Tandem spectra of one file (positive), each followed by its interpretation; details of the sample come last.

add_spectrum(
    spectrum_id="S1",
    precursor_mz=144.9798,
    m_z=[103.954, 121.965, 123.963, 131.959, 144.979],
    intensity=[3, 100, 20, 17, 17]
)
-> Reads as inorganic or metal-containing ion. This scan alone may not settle the call. Confidence 0.64. Retention time: 10.9 min.

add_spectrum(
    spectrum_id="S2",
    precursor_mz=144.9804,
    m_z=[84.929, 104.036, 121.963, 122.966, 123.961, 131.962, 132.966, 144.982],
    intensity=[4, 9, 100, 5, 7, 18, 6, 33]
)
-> Tentative composition C2H7ClO3P+. This scan alone may not settle the call. Some main peaks are unassigned, so the spectrum may be mixed. Retention time: 10.9 min.

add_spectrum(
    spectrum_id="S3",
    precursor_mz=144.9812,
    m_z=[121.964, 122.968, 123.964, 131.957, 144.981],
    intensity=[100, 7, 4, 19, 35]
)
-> Reads as inorganic or metal-containing ion. Confidence 0.80. Retention time: 10.9 min.

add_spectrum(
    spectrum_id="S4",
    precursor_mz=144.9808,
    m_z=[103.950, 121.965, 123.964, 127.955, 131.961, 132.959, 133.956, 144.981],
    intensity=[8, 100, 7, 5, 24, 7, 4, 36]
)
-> Reads as inorganic or metal-containing ion. Confidence 0.80. Retention time: 10.9 min.

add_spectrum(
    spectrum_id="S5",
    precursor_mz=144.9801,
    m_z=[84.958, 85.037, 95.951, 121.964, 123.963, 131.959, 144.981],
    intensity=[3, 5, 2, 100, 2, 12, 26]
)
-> Tentative composition C2H7ClO3P+. This scan alone may not settle the call. Some main peaks are unassigned, so the spectrum may be mixed. Retention time: 11.0 min.

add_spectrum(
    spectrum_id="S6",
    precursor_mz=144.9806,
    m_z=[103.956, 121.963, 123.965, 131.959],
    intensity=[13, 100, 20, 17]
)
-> Reads as inorganic or metal-containing ion. Confidence 0.80. Retention time: 11.0 min.

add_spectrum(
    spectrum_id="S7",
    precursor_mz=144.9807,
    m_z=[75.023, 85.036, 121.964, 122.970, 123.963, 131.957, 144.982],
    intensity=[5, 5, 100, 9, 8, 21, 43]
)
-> Tentative composition C2H7ClO3P+. This scan alone may not settle the call. Some main peaks are unassigned, so the spectrum may be mixed. Retention time: 11.0 min.

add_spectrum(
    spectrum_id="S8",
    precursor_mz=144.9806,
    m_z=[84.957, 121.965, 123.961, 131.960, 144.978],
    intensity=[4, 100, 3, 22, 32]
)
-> Tentative composition C2H7ClO3P+. This scan alone may not settle the call. Some main peaks are unassigned, so the spectrum may be mixed. Retention time: 11.0 min.

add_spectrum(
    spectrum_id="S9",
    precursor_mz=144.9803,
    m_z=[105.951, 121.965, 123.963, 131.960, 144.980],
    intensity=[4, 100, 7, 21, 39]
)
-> Tentative composition C2H7ClO3P+. This scan alone may not settle the call. Some main peaks are unassigned, so the spectrum may be mixed. Retention time: 11.0 min.

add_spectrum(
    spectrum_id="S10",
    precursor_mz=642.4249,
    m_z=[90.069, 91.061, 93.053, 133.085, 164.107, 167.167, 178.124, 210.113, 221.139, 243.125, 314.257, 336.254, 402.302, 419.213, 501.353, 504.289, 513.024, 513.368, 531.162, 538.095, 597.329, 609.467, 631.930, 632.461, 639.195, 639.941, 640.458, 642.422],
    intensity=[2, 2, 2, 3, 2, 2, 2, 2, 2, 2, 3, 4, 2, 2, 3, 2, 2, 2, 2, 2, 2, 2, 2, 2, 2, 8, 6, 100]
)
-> Low-mass fragments fit 164.107 C10H14NO+, 93.053 C3H9O3+. No confident formula. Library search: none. Retention time: 11.0 min.

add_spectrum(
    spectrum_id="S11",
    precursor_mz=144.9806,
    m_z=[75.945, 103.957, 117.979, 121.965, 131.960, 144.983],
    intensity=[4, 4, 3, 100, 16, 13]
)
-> Reads as inorganic or metal-containing ion. Confidence 0.80. Retention time: 11.0 min.

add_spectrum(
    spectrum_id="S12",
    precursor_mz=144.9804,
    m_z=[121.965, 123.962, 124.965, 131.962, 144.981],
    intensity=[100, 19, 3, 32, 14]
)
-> Tentative composition C2H7ClO3P+. This scan alone may not settle the call. Some main peaks are unassigned, so the spectrum may be mixed. Retention time: 11.1 min.

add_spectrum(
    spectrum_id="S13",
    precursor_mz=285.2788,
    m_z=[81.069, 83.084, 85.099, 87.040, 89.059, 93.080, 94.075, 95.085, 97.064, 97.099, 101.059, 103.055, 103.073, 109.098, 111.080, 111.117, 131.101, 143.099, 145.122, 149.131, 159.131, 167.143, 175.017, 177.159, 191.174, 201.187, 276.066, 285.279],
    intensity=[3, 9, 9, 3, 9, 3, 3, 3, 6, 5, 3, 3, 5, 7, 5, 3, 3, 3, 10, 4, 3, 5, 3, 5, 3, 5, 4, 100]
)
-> Ion formula C18H37O2+; adduct and structure open. Retention time: 11.1 min.

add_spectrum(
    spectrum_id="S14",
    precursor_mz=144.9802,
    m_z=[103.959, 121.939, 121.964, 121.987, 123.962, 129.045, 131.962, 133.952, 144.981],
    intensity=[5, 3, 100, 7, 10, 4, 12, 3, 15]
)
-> Tentative composition C2H7ClO3P+. This scan alone may not settle the call. Some main peaks are unassigned, so the spectrum may be mixed. Retention time: 11.1 min.

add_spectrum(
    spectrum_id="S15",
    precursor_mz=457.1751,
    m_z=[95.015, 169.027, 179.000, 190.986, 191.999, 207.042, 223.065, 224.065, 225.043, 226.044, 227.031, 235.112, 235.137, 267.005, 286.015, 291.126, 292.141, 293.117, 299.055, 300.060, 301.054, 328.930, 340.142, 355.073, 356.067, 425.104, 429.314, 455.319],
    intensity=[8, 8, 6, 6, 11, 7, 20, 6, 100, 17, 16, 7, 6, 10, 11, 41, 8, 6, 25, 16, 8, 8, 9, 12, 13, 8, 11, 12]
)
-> Tentative composition C25H24F3N2O3+. This scan alone may not settle the call. Confidence 0.77. Retention time: 11.2 min.
Annotated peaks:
  m/z 95.015 C2H4FO3+
  m/z 207.042 C12H6F3+
  m/z 223.065 C14H8FN2+
  m/z 293.117 C19H17O3+
  m/z 300.060 C17H9F3NO+

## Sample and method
Organism or sample type: Citrus sinensis
Acquired on: maXis 4G
Study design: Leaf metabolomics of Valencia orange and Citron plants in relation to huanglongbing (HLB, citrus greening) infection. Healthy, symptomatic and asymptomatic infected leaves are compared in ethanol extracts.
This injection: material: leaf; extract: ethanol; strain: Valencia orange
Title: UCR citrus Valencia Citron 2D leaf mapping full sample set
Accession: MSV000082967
